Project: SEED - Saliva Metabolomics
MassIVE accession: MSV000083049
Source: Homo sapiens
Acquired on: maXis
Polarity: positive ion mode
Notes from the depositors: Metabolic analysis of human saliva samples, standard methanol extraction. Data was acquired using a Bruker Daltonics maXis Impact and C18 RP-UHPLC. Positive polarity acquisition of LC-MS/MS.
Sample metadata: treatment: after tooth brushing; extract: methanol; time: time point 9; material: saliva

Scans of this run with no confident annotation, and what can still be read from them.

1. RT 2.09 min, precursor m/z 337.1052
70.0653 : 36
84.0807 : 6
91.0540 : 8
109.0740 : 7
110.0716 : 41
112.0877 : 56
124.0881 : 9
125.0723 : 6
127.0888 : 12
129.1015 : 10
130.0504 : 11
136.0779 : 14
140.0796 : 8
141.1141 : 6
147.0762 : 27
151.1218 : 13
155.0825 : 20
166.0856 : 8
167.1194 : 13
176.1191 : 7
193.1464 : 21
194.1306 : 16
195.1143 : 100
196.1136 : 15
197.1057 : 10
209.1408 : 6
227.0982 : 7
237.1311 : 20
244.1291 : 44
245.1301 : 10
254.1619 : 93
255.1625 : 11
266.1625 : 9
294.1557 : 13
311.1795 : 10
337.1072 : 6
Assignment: By mass alone: 147.0762 C5H11N2O3+, 130.0504 C5H8NO3+, 110.0716 C5H8N3+, 91.0540 C7H7+, 84.0807 C5H10N+, 70.0653 C4H8N+. Often a marker: 110.0716 (histidine immonium), 70.0653 (proline immonium); isomers are possible.

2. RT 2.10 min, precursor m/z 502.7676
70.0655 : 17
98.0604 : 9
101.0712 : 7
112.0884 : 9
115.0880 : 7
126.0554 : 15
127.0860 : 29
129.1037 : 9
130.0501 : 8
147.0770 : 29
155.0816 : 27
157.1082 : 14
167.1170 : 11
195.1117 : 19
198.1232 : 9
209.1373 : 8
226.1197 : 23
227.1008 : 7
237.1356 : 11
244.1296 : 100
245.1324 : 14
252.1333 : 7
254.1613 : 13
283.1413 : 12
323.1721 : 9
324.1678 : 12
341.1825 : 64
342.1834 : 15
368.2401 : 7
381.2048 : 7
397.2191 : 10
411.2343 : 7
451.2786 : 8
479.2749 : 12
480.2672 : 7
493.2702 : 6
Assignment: By mass alone: 157.1082 C6H13N4O+, 147.0770 C5H11N2O3+, 130.0501 C5H8NO3+, 126.0554 C6H8NO2+, 101.0712 C4H9N2O+, 98.0604 C5H8NO+, 70.0655 C4H8N+. Often a marker: 70.0655 (proline immonium); isomers are possible.

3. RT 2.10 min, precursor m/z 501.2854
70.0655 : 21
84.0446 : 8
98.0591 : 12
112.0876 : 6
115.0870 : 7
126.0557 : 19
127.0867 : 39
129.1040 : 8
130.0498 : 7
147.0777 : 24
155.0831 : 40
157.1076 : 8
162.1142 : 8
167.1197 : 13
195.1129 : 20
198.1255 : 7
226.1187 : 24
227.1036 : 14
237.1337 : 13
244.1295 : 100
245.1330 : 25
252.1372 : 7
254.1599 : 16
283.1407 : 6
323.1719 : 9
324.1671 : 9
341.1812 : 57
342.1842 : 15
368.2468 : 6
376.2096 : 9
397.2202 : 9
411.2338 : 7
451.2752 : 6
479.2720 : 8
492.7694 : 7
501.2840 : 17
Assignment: By mass alone: 130.0498 C5H8NO3+, 126.0557 C6H8NO2+, 115.0870 C5H11N2O+, 84.0446 C4H6NO+, 70.0655 C4H8N+. Often a marker: 70.0655 (proline immonium); isomers are possible.

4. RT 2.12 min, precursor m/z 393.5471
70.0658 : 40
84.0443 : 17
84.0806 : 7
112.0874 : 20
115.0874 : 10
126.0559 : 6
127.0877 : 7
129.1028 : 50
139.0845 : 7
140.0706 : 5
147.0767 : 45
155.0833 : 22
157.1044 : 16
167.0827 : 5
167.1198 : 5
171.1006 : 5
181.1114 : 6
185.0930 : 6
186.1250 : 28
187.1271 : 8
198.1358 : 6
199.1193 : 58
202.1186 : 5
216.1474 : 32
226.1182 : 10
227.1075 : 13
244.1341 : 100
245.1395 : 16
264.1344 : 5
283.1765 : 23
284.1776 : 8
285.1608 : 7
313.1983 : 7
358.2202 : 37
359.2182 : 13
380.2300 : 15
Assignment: By mass alone: 147.0767 C5H11N2O3+, 129.1028 C6H13N2O+, 126.0559 C6H8NO2+, 115.0874 C5H11N2O+, 84.0806 C5H10N+, 84.0443 C4H6NO+, 70.0658 C4H8N+. Often a marker: 84.0443 (glutamate or glutamine fragment), 70.0658 (proline immonium); isomers are possible.

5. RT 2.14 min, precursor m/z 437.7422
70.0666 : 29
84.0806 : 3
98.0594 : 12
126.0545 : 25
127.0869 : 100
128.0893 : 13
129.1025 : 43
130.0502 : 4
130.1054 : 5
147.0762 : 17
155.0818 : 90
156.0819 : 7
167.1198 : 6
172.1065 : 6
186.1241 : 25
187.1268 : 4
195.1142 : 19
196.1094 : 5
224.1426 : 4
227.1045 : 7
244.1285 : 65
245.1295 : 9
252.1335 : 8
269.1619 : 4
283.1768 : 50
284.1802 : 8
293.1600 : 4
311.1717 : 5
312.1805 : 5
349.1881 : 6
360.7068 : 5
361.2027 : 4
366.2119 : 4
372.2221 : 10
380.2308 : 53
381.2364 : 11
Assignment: By mass alone: 155.0818 C7H11N2O2+, 147.0762 C5H11N2O3+, 129.1025 C6H13N2O+, 127.0869 C6H11N2O+.

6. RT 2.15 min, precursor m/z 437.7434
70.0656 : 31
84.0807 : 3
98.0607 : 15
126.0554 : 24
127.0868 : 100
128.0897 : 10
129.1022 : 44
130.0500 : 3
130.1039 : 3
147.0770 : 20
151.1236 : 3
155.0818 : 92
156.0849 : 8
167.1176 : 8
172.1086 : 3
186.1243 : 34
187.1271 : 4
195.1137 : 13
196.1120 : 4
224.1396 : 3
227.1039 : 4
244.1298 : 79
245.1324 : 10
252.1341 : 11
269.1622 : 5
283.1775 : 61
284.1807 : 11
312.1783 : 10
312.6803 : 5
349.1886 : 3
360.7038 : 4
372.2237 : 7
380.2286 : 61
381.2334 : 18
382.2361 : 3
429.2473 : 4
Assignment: By mass alone: 155.0818 C7H11N2O2+, 147.0770 C5H11N2O3+, 127.0868 C6H11N2O+, 126.0554 C6H8NO2+, 98.0607 C5H8NO+, 70.0656 C4H8N+. Often a marker: 70.0656 (proline immonium); isomers are possible.

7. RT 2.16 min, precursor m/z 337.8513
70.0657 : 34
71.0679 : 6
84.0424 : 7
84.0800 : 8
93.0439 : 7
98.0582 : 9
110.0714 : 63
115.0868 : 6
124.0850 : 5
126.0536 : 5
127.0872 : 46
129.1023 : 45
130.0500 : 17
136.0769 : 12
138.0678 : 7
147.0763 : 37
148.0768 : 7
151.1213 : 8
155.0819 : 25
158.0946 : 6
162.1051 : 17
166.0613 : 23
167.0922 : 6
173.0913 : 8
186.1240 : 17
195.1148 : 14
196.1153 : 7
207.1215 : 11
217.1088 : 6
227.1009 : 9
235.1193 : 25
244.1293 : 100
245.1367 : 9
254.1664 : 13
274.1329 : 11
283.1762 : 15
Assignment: By mass alone: 130.0500 C5H8NO3+, 127.0872 C6H11N2O+, 115.0868 C5H11N2O+, 110.0714 C5H8N3+, 70.0657 C4H8N+. Often a marker: 110.0714 (histidine immonium), 70.0657 (proline immonium); isomers are possible.

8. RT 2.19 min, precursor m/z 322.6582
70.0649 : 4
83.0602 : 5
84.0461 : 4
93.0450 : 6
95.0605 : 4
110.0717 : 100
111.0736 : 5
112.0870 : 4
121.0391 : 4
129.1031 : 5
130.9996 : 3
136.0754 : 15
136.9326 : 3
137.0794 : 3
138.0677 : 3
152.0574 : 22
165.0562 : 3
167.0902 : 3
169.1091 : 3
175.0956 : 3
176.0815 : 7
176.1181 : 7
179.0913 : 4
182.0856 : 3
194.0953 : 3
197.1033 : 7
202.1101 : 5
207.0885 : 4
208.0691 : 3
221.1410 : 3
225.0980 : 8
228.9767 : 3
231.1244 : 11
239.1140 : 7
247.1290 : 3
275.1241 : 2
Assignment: By mass alone: 93.0450 C5H5N2+.

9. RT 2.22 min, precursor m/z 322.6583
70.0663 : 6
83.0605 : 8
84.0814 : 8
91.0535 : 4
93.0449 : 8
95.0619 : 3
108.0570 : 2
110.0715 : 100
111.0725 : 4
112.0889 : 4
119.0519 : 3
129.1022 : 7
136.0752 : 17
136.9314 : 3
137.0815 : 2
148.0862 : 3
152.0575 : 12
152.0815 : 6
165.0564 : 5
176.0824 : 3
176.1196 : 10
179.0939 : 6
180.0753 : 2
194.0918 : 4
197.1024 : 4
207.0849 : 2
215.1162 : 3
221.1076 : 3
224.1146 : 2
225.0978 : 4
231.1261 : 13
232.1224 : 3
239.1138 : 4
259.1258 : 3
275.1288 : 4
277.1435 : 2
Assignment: By mass alone: 110.0715 C5H8N3+, 93.0449 C5H5N2+, 84.0814 C5H10N+, 83.0605 C4H7N2+. Often a marker: 110.0715 (histidine immonium); isomers are possible.

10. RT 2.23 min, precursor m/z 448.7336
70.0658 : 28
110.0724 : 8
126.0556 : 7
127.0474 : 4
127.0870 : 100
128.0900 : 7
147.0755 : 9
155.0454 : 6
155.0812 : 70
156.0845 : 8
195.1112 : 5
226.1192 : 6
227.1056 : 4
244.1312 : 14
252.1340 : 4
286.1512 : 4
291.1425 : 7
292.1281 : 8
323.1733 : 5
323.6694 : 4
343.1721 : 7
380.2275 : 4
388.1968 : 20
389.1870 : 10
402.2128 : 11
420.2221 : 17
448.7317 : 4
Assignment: By mass alone: 155.0454 C6H7N2O3+, 127.0870 C6H11N2O+, 126.0556 C6H8NO2+, 70.0658 C4H8N+. Often a marker: 70.0658 (proline immonium); isomers are possible.

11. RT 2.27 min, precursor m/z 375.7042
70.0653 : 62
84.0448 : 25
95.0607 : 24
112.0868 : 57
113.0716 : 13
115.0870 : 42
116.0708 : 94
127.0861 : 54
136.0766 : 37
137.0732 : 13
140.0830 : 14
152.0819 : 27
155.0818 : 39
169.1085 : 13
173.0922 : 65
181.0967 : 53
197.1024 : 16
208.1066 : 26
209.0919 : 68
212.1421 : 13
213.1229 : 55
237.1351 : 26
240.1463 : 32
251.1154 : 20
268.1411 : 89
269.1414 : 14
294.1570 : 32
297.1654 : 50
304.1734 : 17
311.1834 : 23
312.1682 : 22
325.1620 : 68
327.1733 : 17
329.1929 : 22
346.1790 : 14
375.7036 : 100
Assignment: By mass alone: 173.0922 C7H13N2O3+, 169.1085 C7H13N4O+, 155.0818 C7H11N2O2+, 152.0819 C7H10N3O+, 136.0766 C8H10NO+, 116.0708 C5H10NO2+, 115.0870 C5H11N2O+, 113.0716 C5H9N2O+, 112.0868 C5H10N3+, 95.0607 C5H7N2+, 84.0448 C4H6NO+, 70.0653 C4H8N+. Often a marker: 136.0766 (tyrosine immonium), 84.0448 (glutamate or glutamine fragment), 70.0653 (proline immonium); isomers are possible.

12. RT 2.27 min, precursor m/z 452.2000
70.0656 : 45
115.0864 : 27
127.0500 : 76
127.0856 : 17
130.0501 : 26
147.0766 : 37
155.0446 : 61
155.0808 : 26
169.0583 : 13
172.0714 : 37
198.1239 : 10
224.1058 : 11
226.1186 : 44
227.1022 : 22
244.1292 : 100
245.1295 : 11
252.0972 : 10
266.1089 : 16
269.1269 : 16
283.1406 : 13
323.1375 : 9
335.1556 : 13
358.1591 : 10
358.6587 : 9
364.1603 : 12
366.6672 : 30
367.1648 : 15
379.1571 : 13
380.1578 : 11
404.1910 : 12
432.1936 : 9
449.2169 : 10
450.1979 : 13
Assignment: By mass alone: 172.0714 C6H10N3O3+, 147.0766 C5H11N2O3+, 130.0501 C5H8NO3+, 127.0500 C5H7N2O2+, 115.0864 C5H11N2O+, 70.0656 C4H8N+. Often a marker: 70.0656 (proline immonium); isomers are possible.

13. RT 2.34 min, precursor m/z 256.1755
89.0600 : 100 <C4H9O2+ from *CCOCCO>
90.0631 : 3
100.9917 : 2
110.0716 : 2
113.0359 : 4
117.0387 : 5
126.0438 : 11
133.0860 : 43 <C6H13O3+ from *CCOCCOCCO>
139.0516 : 21
145.0171 : 3
148.0574 : 6
151.0966 : 4
163.0278 : 3
177.1122 : 7 <C8H17O4+ from *CCOCCOCCOCCO>
189.0429 : 2
195.1222 : 4
239.1489 : 9 <C10H23O6+>
Assignment: [M+NH4]+ of C10H22O6, probably pentaethylene glycol, OCCOCCOCCOCCOCCO. Likely class: Organooxygen compounds.
Candidates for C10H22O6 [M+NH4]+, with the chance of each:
pentaethylene glycol, OCCOCCOCCOCCOCCO 0.87
none of these 0.13

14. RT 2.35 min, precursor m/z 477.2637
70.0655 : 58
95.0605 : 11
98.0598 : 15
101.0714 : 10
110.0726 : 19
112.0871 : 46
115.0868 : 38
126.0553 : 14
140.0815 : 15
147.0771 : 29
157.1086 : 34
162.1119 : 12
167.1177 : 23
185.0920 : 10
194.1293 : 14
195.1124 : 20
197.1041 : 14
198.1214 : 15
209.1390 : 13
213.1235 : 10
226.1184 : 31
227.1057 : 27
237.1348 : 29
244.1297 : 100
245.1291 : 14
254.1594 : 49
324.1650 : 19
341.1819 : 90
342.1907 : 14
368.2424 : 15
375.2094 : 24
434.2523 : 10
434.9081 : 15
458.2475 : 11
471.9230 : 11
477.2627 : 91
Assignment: By mass alone: 157.1086 C6H13N4O+, 147.0771 C5H11N2O3+, 140.0815 C6H10N3O+, 126.0553 C6H8NO2+, 115.0868 C5H11N2O+, 112.0871 C5H10N3+, 101.0714 C4H9N2O+, 95.0605 C5H7N2+, 70.0655 C4H8N+. Often a marker: 70.0655 (proline immonium); isomers are possible.

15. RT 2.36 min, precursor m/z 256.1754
89.0597 : 100 <C4H9O2+>
90.0633 : 3
110.0714 : 13
126.0438 : 3
133.0856 : 31 <C6H13O3+>
139.0530 : 3
151.0968 : 4
167.1179 : 3
177.1128 : 5 <C8H17O4+>
195.1154 : 8
239.1475 : 4
Assignment: [M+NH4]+ of C10H22O6; best candidate, uncertain: pentaethylene glycol, OCCOCCOCCOCCOCCO. Likely class: Organooxygen compounds. This scan alone may not settle the call.
Candidates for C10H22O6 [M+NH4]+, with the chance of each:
pentaethylene glycol, OCCOCCOCCOCCOCCO 0.53
none of these 0.47

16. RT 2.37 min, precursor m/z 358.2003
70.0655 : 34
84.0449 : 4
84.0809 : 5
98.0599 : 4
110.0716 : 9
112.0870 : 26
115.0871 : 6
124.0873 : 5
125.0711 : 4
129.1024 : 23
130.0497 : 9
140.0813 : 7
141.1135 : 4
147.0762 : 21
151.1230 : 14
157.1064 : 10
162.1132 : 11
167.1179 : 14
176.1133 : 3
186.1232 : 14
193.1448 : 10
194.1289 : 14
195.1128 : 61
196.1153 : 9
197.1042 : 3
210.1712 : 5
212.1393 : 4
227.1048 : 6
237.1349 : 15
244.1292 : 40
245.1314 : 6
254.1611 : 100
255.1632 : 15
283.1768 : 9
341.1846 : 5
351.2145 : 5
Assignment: By mass alone: 162.1132 C7H16NO3+, 151.1230 C9H15N2+, 147.0762 C5H11N2O3+, 130.0497 C5H8NO3+, 124.0873 C6H10N3+, 115.0871 C5H11N2O+, 112.0870 C5H10N3+, 110.0716 C5H8N3+, 84.0809 C5H10N+, 70.0655 C4H8N+. Often a marker: 70.0655 (proline immonium); isomers are possible.
